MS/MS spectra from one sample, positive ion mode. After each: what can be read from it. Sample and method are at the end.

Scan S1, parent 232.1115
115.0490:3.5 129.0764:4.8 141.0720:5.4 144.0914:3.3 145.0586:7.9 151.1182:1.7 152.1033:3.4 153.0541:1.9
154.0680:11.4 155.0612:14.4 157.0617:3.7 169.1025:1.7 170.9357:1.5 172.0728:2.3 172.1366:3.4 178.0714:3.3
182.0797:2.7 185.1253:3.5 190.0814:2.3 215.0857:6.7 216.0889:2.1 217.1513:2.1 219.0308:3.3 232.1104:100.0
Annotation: Neutral losses: NH3 to 215.0857. Low-mass fragments fit 115.0490 C4H7N2O2+. Observed at 4.8 min.

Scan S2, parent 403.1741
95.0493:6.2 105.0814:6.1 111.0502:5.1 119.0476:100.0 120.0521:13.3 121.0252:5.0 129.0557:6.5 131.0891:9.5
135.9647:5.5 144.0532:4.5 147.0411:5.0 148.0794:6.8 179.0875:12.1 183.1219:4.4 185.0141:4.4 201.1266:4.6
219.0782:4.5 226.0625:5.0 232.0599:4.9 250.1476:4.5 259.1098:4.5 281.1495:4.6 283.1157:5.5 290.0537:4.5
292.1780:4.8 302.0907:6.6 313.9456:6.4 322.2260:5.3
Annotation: Assigned ions: 283.1157 C14H19O6+, 119.0476 C8H7O+, 95.0493 C6H7O+. Ion formula probably C22H27O7+. Estimated probability 0.84. Observed at 4.9 min.

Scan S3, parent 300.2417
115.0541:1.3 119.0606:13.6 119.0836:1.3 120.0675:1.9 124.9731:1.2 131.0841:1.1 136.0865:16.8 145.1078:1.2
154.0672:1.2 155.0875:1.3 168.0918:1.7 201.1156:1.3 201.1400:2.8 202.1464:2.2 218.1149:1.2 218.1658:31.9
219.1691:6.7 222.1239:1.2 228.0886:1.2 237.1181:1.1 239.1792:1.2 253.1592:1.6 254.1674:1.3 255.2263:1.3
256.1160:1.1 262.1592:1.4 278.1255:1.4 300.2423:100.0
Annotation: C19H30N3+; most likely C19H29N3 as [M+H]+. No structure assigned. Estimated probability 0.73. Observed at 4.9 min.
Possible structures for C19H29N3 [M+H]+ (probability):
  1,2-dicyclohexyl-3-phenylguanidine, c1ccc(NC(=NC2CCCCC2)NC2CCCCC2)cc1 (0.38)
  other (0.62)

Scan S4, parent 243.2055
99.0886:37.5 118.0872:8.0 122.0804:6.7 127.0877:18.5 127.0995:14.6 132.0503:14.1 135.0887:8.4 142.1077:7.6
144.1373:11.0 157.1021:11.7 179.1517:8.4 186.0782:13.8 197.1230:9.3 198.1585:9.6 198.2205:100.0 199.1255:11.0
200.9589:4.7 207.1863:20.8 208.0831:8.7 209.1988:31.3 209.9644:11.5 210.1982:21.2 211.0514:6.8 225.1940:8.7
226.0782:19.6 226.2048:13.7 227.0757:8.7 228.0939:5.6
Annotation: Not annotated. Observed at 4.9 min.

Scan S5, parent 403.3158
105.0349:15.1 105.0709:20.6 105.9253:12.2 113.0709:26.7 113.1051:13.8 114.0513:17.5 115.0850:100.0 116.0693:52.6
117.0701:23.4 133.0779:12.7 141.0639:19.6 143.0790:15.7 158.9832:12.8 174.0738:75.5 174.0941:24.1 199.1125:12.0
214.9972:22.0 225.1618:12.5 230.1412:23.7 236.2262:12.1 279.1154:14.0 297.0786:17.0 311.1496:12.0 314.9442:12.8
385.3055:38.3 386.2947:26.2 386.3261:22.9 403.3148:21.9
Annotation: Neutral losses: H2O to 385.3055. Low-mass fragments fit 116.0693 C5H10NO2+, 115.0850 C5H11N2O+, 113.0709 C5H9N2O+, 105.0709 C8H9+. Observed at 5.2 min.

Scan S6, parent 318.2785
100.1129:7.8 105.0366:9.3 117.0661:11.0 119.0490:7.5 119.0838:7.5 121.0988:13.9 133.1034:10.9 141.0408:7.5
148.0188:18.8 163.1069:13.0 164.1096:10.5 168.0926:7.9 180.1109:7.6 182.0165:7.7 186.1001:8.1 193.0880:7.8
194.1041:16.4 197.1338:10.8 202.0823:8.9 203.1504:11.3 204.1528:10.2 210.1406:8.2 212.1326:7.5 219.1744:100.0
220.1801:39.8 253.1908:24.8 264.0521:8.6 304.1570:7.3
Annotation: Assigned ions: 219.1744 C15H23O+, 119.0490 C8H7O+, 100.1129 C6H14N+. Composition C21H36NO+; not identified further. Observed at 5.2 min.

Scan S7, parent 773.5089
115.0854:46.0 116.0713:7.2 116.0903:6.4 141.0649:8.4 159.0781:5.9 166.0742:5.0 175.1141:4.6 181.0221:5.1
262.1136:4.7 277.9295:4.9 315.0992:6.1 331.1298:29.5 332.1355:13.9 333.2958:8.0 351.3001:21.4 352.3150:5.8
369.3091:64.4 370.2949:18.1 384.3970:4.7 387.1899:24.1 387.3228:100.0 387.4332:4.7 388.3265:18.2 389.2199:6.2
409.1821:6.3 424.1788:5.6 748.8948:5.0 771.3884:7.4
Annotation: Low-mass fragments fit 116.0713 C5H10NO2+, 115.0854 C5H11N2O+. Observed at 5.3 min.

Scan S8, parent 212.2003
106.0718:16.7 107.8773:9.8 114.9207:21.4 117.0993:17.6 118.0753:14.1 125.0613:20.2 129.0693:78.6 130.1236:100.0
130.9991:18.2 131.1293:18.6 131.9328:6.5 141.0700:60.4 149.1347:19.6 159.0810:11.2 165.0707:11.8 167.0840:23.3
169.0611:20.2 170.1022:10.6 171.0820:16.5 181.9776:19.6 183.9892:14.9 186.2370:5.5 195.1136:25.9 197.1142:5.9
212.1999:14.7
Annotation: Ion formula probably C13H26NO+. Some main peaks are unassigned, so the spectrum may be mixed. Observed at 5.4 min.

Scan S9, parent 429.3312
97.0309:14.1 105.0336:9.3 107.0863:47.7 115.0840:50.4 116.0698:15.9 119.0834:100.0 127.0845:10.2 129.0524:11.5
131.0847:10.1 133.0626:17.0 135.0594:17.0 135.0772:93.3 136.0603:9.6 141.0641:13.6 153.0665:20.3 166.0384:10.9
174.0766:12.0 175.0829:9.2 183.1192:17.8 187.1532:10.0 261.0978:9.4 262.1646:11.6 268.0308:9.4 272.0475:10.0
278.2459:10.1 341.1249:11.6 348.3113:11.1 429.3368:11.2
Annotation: Low-mass fragments fit 116.0698 C5H10NO2+, 107.0863 C8H11+. Observed at 5.4 min.

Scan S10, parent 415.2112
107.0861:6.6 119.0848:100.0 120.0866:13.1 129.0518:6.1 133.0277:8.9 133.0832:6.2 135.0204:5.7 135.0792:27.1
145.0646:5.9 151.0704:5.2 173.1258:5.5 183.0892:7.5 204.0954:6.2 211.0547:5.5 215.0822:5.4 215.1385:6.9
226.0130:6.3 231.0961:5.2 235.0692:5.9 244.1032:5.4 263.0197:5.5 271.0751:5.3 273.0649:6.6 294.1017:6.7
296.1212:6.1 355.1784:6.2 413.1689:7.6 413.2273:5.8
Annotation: Main product ions: 145.0646 C10H9O+, 135.0792 C9H11O+, 133.0277 C8H5O2+, 119.0848 C9H11+, 107.0861 C8H11+. C24H31O6+; most likely C24H30O6 as [M+H]+. No structure assigned. Estimated probability 0.82. Observed at 5.4 min.

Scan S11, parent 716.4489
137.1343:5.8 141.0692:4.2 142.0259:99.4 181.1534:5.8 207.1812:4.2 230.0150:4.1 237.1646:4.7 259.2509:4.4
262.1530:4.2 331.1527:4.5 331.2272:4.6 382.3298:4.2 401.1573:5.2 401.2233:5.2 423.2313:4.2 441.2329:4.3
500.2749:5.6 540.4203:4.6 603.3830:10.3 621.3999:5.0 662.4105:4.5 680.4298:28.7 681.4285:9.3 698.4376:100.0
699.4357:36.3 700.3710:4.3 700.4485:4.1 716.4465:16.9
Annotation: Neutral losses: H2O to 698.4376, 2 H2O to 680.4298. Observed at 5.5 min.

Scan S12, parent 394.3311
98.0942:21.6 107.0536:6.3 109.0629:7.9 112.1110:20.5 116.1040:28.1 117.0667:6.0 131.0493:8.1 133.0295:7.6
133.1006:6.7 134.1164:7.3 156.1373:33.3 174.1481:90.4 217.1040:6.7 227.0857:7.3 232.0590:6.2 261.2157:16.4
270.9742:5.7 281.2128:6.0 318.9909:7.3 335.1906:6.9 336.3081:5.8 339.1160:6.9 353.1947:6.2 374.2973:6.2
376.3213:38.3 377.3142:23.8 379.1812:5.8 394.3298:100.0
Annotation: Neutral losses: H2O to 376.3213. Ion formula probably C24H44NO3+. Estimated probability 0.90. Observed at 5.6 min.

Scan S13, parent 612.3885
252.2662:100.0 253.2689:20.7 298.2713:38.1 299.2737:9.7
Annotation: Candidate ion formulas, none certain: C36H54NO7+, score 0.20. Observed at 5.6 min.

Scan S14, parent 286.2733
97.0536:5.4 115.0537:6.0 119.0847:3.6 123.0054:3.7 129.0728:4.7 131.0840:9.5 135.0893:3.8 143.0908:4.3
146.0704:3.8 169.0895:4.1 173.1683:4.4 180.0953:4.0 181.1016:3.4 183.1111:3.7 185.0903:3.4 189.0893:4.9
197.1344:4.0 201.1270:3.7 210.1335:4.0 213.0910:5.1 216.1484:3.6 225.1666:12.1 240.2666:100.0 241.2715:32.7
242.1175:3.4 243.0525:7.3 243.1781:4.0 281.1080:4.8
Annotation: Neutral losses: CH2O2 to 240.2666. C17H36NO2+; most likely C17H35NO2 as [M+H]+. No structure assigned. Class: Carboxylic acids and derivatives. Estimated probability 0.82. Observed at 5.8 min.

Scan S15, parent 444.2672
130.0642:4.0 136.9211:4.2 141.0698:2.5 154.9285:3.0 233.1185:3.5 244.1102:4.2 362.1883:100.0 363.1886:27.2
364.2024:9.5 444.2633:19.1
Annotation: Candidate ion formulas, none certain: C25H38N3O2S+, score 0.09. Observed at 5.8 min.

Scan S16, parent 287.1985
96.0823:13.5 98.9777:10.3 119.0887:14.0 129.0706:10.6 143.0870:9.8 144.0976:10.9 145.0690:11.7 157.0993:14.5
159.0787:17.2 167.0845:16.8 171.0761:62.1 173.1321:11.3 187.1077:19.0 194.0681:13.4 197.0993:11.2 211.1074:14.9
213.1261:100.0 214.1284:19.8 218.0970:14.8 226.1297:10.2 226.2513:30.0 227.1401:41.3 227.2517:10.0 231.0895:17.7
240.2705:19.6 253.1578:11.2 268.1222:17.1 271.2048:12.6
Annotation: Ion formula probably C19H27O2+. Some main peaks are unassigned, so the spectrum may be mixed. Observed at 5.9 min.

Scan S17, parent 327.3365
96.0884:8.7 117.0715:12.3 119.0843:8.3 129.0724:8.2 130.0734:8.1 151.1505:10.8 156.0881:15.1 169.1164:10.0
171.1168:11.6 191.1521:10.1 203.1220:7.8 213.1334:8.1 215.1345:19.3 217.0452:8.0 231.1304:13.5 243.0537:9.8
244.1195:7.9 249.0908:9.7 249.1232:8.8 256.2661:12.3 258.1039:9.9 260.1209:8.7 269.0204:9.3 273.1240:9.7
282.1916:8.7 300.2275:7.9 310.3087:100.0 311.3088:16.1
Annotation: Neutral losses: NH3 to 310.3087. C20H43N2O+; most likely C20H42N2O as [M+H]+. No structure assigned. Observed at 6.0 min.

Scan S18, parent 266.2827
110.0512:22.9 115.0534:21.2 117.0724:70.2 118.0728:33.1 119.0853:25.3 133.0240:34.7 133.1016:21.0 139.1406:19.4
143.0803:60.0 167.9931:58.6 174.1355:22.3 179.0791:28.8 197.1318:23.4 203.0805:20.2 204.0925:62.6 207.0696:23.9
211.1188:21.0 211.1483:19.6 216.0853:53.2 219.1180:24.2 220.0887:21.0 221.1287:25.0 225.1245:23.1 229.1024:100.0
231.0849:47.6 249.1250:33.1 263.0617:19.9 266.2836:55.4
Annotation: No annotation. Observed at 6.0 min.

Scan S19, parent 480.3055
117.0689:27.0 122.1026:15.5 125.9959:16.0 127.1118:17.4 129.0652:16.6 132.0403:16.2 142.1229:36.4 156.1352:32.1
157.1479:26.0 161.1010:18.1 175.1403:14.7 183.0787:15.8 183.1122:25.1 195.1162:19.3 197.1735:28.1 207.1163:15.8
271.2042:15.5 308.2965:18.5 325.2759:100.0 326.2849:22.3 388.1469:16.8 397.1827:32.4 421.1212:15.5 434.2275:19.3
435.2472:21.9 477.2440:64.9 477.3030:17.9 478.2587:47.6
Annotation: Neutral losses: C2H7N to 435.2472. Composition C23H47NO7P+; not identified further. A better scan would help confirm this. Observed at 6.0 min.

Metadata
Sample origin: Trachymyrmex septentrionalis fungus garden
Mass spectrometer: maXis
Preparation in this study: Fungus garden extracted with DCM:MeOH 2:1; UPLC on Kinetex 1.7 um C18 column (50x2.1 mm) with maXis Q-TOF (Bruker) ESI MS/MS.
Material: fungus garden
Extract: DCM:MeOH 2:1
Method: C18 UHPLC, maXis Q-TOF ESI
Project: 20180213 NSF FGA metadata MassIVE
